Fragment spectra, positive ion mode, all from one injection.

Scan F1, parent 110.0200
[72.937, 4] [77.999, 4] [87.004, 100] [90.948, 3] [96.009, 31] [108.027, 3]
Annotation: Likely magnesium adduct ion: MgC2H4N3O+. RT = 18.0 min

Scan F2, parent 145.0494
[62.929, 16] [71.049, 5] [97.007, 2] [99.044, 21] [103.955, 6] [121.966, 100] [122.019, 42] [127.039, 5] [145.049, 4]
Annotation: The ion is C6H9O4+. Some main peaks are unassigned, so the spectrum may be mixed. RT = 18.1 min

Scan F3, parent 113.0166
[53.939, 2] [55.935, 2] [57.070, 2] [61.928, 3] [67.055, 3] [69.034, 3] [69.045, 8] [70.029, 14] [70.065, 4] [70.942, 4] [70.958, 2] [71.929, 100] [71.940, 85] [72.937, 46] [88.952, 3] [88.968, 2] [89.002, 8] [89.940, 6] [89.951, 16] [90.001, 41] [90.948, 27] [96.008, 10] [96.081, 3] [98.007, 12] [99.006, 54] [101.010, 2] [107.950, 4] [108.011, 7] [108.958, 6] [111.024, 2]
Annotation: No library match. No confident formula. RT = 18.1 min

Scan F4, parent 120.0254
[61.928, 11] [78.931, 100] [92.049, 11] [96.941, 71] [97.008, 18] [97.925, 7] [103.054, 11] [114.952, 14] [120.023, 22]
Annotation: Likely inorganic or metal-containing ion. This scan alone may not settle the call. RT = 18.1 min

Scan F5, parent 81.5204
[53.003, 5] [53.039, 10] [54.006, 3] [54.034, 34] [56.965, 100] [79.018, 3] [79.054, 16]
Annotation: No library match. No confident formula. RT = 18.1 min

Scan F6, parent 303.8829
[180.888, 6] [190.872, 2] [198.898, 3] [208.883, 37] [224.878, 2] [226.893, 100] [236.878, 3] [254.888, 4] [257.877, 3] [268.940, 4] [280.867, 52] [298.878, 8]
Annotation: Likely inorganic or metal-containing ion. RT = 18.1 min

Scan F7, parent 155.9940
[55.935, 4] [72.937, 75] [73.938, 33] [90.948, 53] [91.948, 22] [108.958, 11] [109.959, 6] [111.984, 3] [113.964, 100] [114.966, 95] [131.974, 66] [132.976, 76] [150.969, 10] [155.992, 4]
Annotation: Likely inorganic or metal-containing ion. RT = 18.1 min

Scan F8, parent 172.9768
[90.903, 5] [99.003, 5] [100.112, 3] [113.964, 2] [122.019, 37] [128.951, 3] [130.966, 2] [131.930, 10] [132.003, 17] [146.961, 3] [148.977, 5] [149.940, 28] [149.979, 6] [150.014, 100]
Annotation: Likely inorganic or metal-containing ion. RT = 18.1 min

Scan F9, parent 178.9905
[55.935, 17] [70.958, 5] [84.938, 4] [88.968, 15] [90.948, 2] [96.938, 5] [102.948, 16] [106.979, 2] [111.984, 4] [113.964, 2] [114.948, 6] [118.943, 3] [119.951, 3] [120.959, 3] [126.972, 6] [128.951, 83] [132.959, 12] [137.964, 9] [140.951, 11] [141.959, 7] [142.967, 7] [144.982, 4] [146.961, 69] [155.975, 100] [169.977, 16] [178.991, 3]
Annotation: Likely inorganic or metal-containing ion. RT = 18.1 min

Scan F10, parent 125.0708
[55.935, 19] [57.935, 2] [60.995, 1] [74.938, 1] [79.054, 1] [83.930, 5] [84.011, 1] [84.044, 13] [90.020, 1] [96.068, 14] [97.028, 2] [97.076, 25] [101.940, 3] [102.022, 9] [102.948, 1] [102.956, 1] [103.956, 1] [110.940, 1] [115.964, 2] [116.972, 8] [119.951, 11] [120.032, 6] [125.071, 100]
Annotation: The ion is C6H9N2O+. RT = 18.1 min

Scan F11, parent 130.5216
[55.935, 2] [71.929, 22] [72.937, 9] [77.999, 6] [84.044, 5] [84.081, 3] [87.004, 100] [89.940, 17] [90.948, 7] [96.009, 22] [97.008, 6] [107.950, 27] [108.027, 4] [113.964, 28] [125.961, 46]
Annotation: Likely inorganic or metal-containing ion. This scan alone may not settle the call. RT = 18.1 min

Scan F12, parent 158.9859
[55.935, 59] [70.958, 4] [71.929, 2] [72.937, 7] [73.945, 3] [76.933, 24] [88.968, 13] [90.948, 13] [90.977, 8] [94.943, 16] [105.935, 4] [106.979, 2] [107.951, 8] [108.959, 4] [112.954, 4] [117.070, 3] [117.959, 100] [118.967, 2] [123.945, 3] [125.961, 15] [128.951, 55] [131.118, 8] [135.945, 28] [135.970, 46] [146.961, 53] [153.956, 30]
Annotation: Likely inorganic or metal-containing ion. RT = 18.1 min

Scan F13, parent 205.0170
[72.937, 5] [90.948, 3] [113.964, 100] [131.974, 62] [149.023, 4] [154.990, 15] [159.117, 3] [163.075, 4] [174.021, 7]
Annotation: Likely inorganic or metal-containing ion. RT = 18.1 min

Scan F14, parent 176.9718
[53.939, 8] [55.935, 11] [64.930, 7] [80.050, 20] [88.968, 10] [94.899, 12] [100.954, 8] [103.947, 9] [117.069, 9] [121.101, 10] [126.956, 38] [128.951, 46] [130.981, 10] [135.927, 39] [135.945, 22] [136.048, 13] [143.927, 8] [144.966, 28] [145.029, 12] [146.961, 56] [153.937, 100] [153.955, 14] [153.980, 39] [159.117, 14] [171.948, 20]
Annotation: Likely inorganic or metal-containing ion. RT = 18.1 min

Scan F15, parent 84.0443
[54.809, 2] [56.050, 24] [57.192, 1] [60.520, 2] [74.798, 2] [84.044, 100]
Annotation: C4H6NO+; most likely C4H5NO as [M+H]+. No structure assigned. This scan alone may not settle the call. RT = 18.1 min.
Annotated peaks: m/z 56.050 C3H6N+ loss of CO; m/z 84.044 C4H6NO+ precursor

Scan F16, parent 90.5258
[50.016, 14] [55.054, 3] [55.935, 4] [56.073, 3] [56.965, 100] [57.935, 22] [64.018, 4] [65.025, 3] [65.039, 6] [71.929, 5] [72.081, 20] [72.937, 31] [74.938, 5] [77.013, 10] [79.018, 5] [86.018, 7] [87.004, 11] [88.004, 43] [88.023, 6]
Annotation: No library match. No confident formula. RT = 18.1 min

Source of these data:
Organism or sample type: Homo sapiens
Material: urine
Treatment: nonsmokers
Method: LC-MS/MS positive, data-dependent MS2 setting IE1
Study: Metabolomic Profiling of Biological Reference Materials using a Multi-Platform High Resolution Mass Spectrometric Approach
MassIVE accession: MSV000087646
